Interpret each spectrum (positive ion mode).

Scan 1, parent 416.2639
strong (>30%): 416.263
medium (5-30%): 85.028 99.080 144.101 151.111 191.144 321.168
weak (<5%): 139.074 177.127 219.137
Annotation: Fragments with one fitting formula: 85.028 C4H5O2+. Observed at 3.6 min.

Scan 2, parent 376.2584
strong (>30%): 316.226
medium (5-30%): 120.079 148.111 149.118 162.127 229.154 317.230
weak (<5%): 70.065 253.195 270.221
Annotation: Tentative composition C21H34N3O3+. The call may need more than this one scan. Observed at 3.6 min.
Candidates for C21H33N3O3 [M+H]+, with the chance of each: CC(C)(C)C(=O)Nc1cc(NC(=O)C(C)(C)C)cc(NC(=O)C(C)(C)C)c1: 0.30 | not listed: 0.70
Annotated peaks: 316.226 C20H30NO2+ loss of CH4N2O | 229.154 C11H21N2O3+ loss of C10H13N | 162.127 C11H16N+ | 148.111 C10H14N+ | 120.079 C8H10N+

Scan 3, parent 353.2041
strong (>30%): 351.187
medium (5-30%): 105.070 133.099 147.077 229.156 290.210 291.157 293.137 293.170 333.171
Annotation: Fragments with one fitting formula: 105.070 C8H9+. Observed at 3.6 min.

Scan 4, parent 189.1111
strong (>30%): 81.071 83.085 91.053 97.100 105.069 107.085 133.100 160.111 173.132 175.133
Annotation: Likely formula C9H16O4 ([M+H]+, ion C9H17O4+). Observed at 3.7 min.

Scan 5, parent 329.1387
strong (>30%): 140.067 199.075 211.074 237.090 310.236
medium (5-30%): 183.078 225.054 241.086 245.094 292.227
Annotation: Likely formula C19H20O5 ([M+H]+, ion C19H21O5+). Observed at 3.7 min.
Candidates for C19H20O5 [M+H]+, with the chance of each: O=C1CCc2ccc(O)c(c2)-c2cc(ccc2O)CC(O)C(O)C1: 0.12 | Casuarinondiol, O=C1CCC(O)Cc2ccc(O)c(c2)-c2cc(ccc2O)CC1O: 0.08 | O=C1CCc2ccc(O)c(c2)-c2cc(ccc2O)CC(O)CC1O: 0.06 | not listed: 0.74
Annotated peaks: 245.094 C18H13O+ loss of CH8O4 | 241.086 C15H13O3+ loss of C4H8O2 | 237.090 C16H13O2+ loss of C3H8O3 | 225.054 C14H9O3+ loss of C5H12O2 | 211.074 C14H11O2+ loss of C5H10O3 | 199.075 C13H11O2+ loss of C6H10O3

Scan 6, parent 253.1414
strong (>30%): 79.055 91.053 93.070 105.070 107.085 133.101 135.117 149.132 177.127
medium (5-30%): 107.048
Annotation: Tentative composition C12H22NaO4+. The call may need more than this one scan. Observed at 3.7 min.
Annotated peaks: 177.127 C12H17O+ loss of H5NaO3 | 149.132 C11H17+ loss of CH5NaO4 | 135.117 C10H15+ loss of C2H7NaO4 | 107.085 C8H11+ loss of C4H11NaO4 | 107.048 C7H7O+ loss of C5H15NaO3 | 105.070 C8H9+ loss of C4H13NaO4 | 93.070 C7H9+ loss of C5H13NaO4 | 91.053 C7H7+ loss of C5H15NaO4 | 79.055 C6H7+ loss of C6H15NaO4

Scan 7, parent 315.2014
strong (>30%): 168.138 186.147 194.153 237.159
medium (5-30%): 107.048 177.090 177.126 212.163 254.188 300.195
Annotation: Fragments with one fitting formula: 168.138 C10H18NO+. Candidate ion formulas, none certain: C14H27N4O4+ (75% of fragment height). Observed at 3.8 min.

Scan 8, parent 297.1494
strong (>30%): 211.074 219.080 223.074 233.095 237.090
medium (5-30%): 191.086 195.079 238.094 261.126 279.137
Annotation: Likely metal adduct ion. Observed at 3.8 min.

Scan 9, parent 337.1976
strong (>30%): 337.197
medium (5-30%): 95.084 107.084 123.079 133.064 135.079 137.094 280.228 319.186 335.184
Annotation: Losses from the precursor: H2O to 319.186. Fragments with one fitting formula: 107.084 C8H11+, 95.084 C7H11+. Observed at 3.9 min.

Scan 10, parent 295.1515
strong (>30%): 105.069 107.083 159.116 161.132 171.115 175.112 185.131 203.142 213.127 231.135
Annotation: Likely formula C16H22O5 ([M+H]+, ion C16H23O5+). A better scan would help confirm this. Observed at 4.0 min.
Annotated peaks: 231.135 C15H19O2+ loss of CH2O2 + H2O | 213.127 C15H17O+ loss of CH6O4 | 203.142 C14H19O+ loss of C2H4O4 | 185.131 C14H17+ loss of C2H6O5 | 175.112 C12H15O+ loss of C4H8O4 | 171.115 C13H15+ loss of C3H8O5 | 161.132 C12H17+ loss of C4H6O5 | 159.116 C12H15+ loss of C4H8O5 | 105.069 C8H9+ loss of C8H14O5

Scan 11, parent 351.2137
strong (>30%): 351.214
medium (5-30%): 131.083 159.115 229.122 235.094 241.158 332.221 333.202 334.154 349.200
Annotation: Tentative composition C20H31O5+. The call may need more than this one scan. Observed at 4.0 min.

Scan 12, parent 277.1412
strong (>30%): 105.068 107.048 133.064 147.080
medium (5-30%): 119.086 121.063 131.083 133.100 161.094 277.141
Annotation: Losses from the precursor: C6H10O4 to 131.083. Fragments with one fitting formula: 119.086 C9H11+, 105.068 C8H9+. Observed at 4.1 min.

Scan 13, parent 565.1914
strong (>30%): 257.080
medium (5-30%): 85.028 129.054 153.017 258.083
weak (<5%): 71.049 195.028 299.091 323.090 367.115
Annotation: [M+H]+ of C27H32O13; a weak lead is CC1OC(OCC2OC(Oc3cc(O)c4c(c3)OC(c3ccccc3)CC4=O)C(O)C(O)C2O)C(O)C(O)C1O or something close to it. Likely class: Flavonoids. Observed at 4.1 min.
Candidates for C27H32O13 [M+H]+, with the chance of each: CC1OC(OCC2OC(Oc3cc(O)c4c(c3)OC(c3ccccc3)CC4=O)C(O)C(O)C2O)C(O)C(O)C1O: 0.24 | Pinocembrin 7-rhamnosylglucoside, CC1OC(OC2C(Oc3cc(O)c4c(c3)OC(c3ccccc3)CC4=O)OC(CO)C(O)C2O)C(O)C(O)C1O: 0.17 | CC1OC(OC2C(O)C(CO)OC(Oc3cc(O)c4c(c3)OC(c3ccccc3)CC4=O)C2O)C(O)C(O)C1O: 0.04 | not listed: 0.55
Annotated peaks: 257.080 C15H13O4+ | 153.017 C7H5O4+ | 129.054 C6H9O3+ | 85.028 C4H5O2+

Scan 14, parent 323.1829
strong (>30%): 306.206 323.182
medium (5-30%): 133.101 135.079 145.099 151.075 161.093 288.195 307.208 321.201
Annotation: No annotation. Observed at 4.1 min.

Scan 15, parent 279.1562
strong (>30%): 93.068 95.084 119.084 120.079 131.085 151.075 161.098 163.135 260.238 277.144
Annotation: Fragments with one fitting formula: 120.079 C8H10N+, 95.084 C7H11+. Often a marker: 120.079 (phenylalanine immonium); isomers are possible. Observed at 4.4 min.

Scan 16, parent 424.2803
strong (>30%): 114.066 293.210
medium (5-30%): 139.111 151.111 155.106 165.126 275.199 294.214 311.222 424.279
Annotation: Fragments with one fitting formula: 155.106 C9H15O2+, 151.111 C10H15O+. Candidate ion formulas, none certain: C22H38N3O5+ (100% of fragment height). Observed at 4.5 min.

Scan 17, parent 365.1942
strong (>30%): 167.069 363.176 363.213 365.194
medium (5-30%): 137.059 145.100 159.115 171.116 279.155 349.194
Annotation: Ion formula C20H29O6+; adduct and structure open. Observed at 4.5 min.

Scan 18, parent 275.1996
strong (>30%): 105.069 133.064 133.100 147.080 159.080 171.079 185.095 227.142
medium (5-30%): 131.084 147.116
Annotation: Likely formula C18H26O2 ([M+H]+, ion C18H27O2+). Observed at 4.6 min.
Candidates for C18H26O2 [M+H]+, with the chance of each: Cc1cc2c(cc1O)CC1(O)CCCC(C)(C)C1CC2: 0.06 | COCC1(C)CCCC2(C)c3cc(O)ccc3CCC12: 0.04 | not listed: 0.90
Annotated peaks: 227.142 C16H19O+ loss of C2H8O | 159.080 C11H11O+ loss of C7H16O | 147.116 C11H15+ loss of C7H12O2 | 147.080 C10H11O+ loss of C8H16O | 133.064 C9H9O+ loss of C9H18O | 131.084 C10H11+ loss of C8H16O2 | 105.069 C8H9+ loss of C10H18O2

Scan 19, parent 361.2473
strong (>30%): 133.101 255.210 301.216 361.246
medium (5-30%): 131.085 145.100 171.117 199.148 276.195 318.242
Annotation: Losses from the precursor: HNCO to 318.242. Candidate ion formulas, none certain: C21H33N2O3+ (82% of fragment height). Top candidate: [M+H]+ of C21H32N2O3. If C21H33N2O3+: fragment formulas: 318.242 C20H32NO2+, 301.216 C20H29O2+, 276.195 C17H26NO2+, 255.210 C19H27+, 199.148 C15H19+, 145.100 C11H13+, 131.085 C10H11+. Observed at 4.6 min.

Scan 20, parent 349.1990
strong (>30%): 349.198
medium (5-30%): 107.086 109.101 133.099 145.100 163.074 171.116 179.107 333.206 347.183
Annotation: Likely formula C20H28O5 ([M+H]+, ion C20H29O5+). Observed at 4.7 min.
Annotated peaks: 349.198 C20H29O5+ precursor | 171.116 C13H15+ loss of C7H14O5 | 163.074 C10H11O2+ loss of C10H18O3 | 145.100 C11H13+ | 109.101 C8H13+ | 107.086 C8H11+

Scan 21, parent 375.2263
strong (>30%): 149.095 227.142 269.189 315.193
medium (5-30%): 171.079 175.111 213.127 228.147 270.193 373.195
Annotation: Tentative composition C21H31N2O4+. Observed at 4.7 min.
Annotated peaks: 315.193 C20H27O3+ loss of CH4N2O | 269.189 C19H25O+ loss of C2H6N2O3 | 227.142 C16H19O+ loss of C5H12N2O3 | 213.127 C15H17O+ loss of C6H14N2O3 | 175.111 C12H15O+ | 171.079 C12H11O+ | 149.095 C10H13O+

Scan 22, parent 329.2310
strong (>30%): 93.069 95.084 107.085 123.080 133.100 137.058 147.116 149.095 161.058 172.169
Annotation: Tentative composition C18H33O5+. Observed at 4.7 min.
Annotated peaks: 161.058 C10H9O2+ loss of C8H24O3 | 149.095 C10H13O+ loss of C8H20O4 | 147.116 C11H15+ loss of C7H18O5 | 137.058 C8H9O2+ loss of C10H24O3 | 123.080 C8H11O+ | 107.085 C8H11+ | 95.084 C7H11+ | 93.069 C7H9+

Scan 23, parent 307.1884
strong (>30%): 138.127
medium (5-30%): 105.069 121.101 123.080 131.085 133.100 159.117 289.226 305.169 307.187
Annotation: Tentative composition C18H27O4+. Observed at 4.9 min.

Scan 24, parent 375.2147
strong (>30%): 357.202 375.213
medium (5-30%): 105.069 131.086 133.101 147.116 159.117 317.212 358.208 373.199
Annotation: Tentative composition C20H32NaO5+. The call may need more than this one scan. Observed at 4.9 min.
Candidates for C20H32O5 [M+Na]+, with the chance of each: Neorustmicin D, CCC1OC(=O)C(C)C(O)C(=O)CC(C)=CC(C)C(O)C(C)=CC1C: 0.07 | Narbonolide, CCC1OC(=O)C(C)C(=O)C(C)C(O)C(C)CC(C)C(=O)C=CC1C: 0.04 | Neorustmicin C, CCC1OC(=O)C(C)C(O)C(C)=CC(=O)CC(C)C(O)C(C)=CC1C: 0.03 | not listed: 0.86
Annotated peaks: 375.213 C20H32NaO5+ precursor | 357.202 C20H30NaO4+ loss of H2O | 159.117 C12H15+ | 147.116 C11H15+ | 131.086 C10H11+ | 105.069 C8H9+

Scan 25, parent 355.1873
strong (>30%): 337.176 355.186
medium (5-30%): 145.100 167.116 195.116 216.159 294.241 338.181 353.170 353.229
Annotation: Likely formula C20H28O4 ([M+Na]+, ion C20H28NaO4+). Observed at 4.9 min.
Annotated peaks: 355.186 C20H28NaO4+ precursor | 337.176 C20H26NaO3+ loss of H2O | 195.116 C15H15+ loss of C5H13NaO4 | 145.100 C11H13+

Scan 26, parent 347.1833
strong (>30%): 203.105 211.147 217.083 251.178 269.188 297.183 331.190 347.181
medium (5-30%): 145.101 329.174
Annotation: Candidate ion formulas, none certain: C20H27O5+ (91% of fragment height). If C20H27O5+: peaks explained: 329.174 C20H25O4+, 269.188 C19H25O+, 251.178 C19H23+, 211.147 C16H19+, 203.105 C13H15O2+, 145.101 C11H13+. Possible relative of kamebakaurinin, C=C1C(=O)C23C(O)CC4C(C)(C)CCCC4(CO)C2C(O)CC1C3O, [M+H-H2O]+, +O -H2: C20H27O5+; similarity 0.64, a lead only. Observed at 4.9 min.

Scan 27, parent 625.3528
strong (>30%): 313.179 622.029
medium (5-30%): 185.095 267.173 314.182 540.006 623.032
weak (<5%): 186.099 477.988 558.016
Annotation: Tentative composition C40H49O6+. Much of the strong signal is not assigned to this ion. Observed at 5.0 min.

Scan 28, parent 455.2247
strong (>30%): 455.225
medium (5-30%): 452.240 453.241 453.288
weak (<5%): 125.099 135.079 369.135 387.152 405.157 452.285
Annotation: Tentative composition C21H36NaO9+. A better scan would help confirm this. Observed at 5.0 min.

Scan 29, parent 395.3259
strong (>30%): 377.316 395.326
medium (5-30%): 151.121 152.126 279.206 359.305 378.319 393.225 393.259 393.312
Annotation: Losses from the precursor: H2O to 377.316. Candidate ion formulas, none certain: C23H43N2O3+ (42% of fragment height). Top candidate: [M+H]+ of C23H42N2O3. If C23H43N2O3+: main product ions: 377.316 C23H41N2O2+, 359.305 C23H39N2O+, 279.206 C16H27N2O2+, 151.121 C9H15N2+. Observed at 5.0 min.

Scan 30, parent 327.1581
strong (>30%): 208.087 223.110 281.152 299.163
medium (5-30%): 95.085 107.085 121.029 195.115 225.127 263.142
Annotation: Likely formula C20H22O4 ([M+H]+, ion C20H23O4+). Observed at 5.1 min.
Candidates for C20H22O4 [M+H]+, with the chance of each: Cc1cc(=O)c(C)c2c3c1CC1C4CC(C)C(CC2)(C(=O)O4)C31O: 0.09 | Cc1c2c3c(cc(=O)c1C)CCC14C(=O)OC(CC1C)C(C2)C34O: 0.07 | CC12CCCC3(C)C1=C(OC2=O)C(=O)c1cc(C(C)(C)O)ccc13: 0.05 | not listed: 0.79
Annotated peaks: 299.163 C19H23O3+ loss of CO | 281.152 C19H21O2+ loss of CH2O2 | 263.142 C19H19O+ loss of CH2O2 + H2O | 225.127 C16H17O+ loss of C4H6O3 | 223.110 C16H15O+ loss of C4H8O3 | 208.087 C15H12O+• | 121.029 C7H5O2+ | 107.085 C8H11+ | 95.085 C7H11+

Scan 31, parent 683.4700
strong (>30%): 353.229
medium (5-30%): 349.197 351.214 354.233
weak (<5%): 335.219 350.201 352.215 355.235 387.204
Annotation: Tentative composition C36H68NaO10+. Observed at 5.2 min.
Annotated peaks: 349.197 C18H30NaO5+

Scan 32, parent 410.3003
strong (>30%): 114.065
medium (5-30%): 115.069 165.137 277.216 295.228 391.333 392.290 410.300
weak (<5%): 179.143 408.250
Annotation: Candidate ion formulas, none certain: C22H40N3O4+ (62% of fragment height). Top candidate: [M+H]+ of C22H39N3O4. If C22H40N3O4+: peaks explained: 392.290 C22H38N3O3+, 277.216 C18H29O2+, 179.143 C12H19O+, 165.137 C10H17N2+, 114.065 C4H8N3O+. Observed at 5.2 min.

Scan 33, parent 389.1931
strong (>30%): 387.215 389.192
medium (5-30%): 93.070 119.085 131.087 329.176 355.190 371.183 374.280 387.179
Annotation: Fragments with one fitting formula: 119.085 C9H11+, 93.070 C7H9+. Observed at 5.3 min.

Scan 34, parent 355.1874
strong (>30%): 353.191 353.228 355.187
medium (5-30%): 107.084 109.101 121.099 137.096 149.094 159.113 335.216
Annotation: Likely formula C20H28O4 ([M+Na]+, ion C20H28NaO4+). Observed at 5.4 min.

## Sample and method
Organism: Mus musculus
Acquired on: maXis
Preparation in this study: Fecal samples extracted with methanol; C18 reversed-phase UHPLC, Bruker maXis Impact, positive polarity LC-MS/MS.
Sample metadata: extract: methanol; method: C18 RP-UHPLC, positive mode, maXis Impact; material: feces
Study: SEED Mouse Fecal
